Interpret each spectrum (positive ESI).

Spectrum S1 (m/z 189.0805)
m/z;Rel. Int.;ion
76.0219;73;C2H6NS+
83.0494;29;
92.0166;37;
93.0700;33;
99.0444;116;
105.0697;36;
107.0858;36;
111.0439;32;
113.0591;27;
114.0659;76;C4H8N3O+
119.0275;1000;C3H7N2OS+
125.0958;30;
146.0383;516;C4H8N3OS+
147.0806;30;
158.0073;38;
171.0390;34;
172.1335;115;
189.0801;694;C6H13N4OS+ (precursor)
Which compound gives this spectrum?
Ion C6H13N4OS+, likely [M+H]+ of C6H12N4OS; structure open. Confidence 0.75. Observed at 171 s.
Candidates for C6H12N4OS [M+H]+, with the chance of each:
CN(C)c1nsc(OCCN)n1 (in silico) (14%)
other (86%)

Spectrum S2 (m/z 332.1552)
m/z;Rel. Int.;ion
75.0444;1000;C3H7O2+
81.0549;14;
93.0547;203;C3H9O3+
105.0547;56;C4H9O3+
122.0813;14;
123.0654;38;
135.0656;15;
138.0760;19;
165.0763;30;
233.1173;16;
251.0917;16;
251.1286;22;
269.1025;17;
279.1232;23;
297.0974;27;
297.1336;32;
315.1070;18;
332.1541;38;C11H26NO10+ (precursor)
What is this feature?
Ion C11H26NO10+, likely [M+NH4]+ of C11H22O10; structure open. Confidence 0.74. Observed at 270 s.

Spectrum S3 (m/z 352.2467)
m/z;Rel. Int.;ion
81.0701;170;C6H9+
95.0854;146;C7H11+
107.0857;111;C8H11+
109.1014;126;C8H13+
159.1170;105;C12H15+
199.1314;120;
207.1385;195;C13H19O2+
215.1803;190;C16H23+
239.1634;438;
243.2112;122;C18H27+
252.1021;109;
257.1906;288;C18H25O+
275.2006;107;C18H27O2+
289.2166;96;C19H29O2+
299.2006;256;C20H27O2+
317.2110;337;C20H29O3+
335.2221;437;C20H31O4+
352.2468;1000;C20H34NO4+ (precursor)
Annotation?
Tentative composition C20H34NO4+. Confidence 0.72. Observed at 599 s.

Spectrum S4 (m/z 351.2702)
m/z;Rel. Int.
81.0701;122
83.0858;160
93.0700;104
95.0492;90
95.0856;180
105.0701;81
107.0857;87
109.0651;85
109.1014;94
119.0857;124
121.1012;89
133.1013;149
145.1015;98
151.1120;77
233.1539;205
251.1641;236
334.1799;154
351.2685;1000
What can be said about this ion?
By mass alone: 151.1120 C10H15O+, 145.1015 C11H13+, 133.1013 C10H13+, 121.1012 C9H13+, 119.0857 C9H11+, 109.1014 C8H13+, 109.0651 C7H9O+, 107.0857 C8H11+, 105.0701 C8H9+, 95.0856 C7H11+, 95.0492 C6H7O+, 93.0700 C7H9+, 83.0858 C6H11+, 81.0701 C6H9+. Formula: undetermined. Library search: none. Observed at 620 s.

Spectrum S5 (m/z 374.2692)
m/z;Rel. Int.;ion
81.0702;244;C6H9+
85.0649;207;C5H9O+
86.0967;243;C5H12N+
95.0493;263;C6H7O+
95.0856;271;C7H11+
99.0442;218;C5H7O2+
107.0857;474;C8H11+
109.1014;481;C8H13+
113.0598;424;C6H9O2+
119.0857;199;C9H11+
123.1169;227;C9H15+
125.0962;198;C8H13O+
127.1119;433;C8H15O+
131.0706;224;C6H11O3+
226.1442;474;C12H20NO3+
239.1646;245;C14H23O3+
257.1749;945;
374.2712;1000;C23H36NO3+ (precursor)
Annotation?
Tentative composition C23H36NO3+. Confidence 0.66. Observed at 635 s.

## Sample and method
Source given for the study: environmental samples
Mass spectrometer: Q Exactive
Study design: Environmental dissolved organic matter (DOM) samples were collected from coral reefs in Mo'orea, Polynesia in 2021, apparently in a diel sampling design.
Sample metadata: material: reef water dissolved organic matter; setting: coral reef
Dataset: Moorea2021 Diel PearlJam Recharge
Tags: Coral reefs, DOM
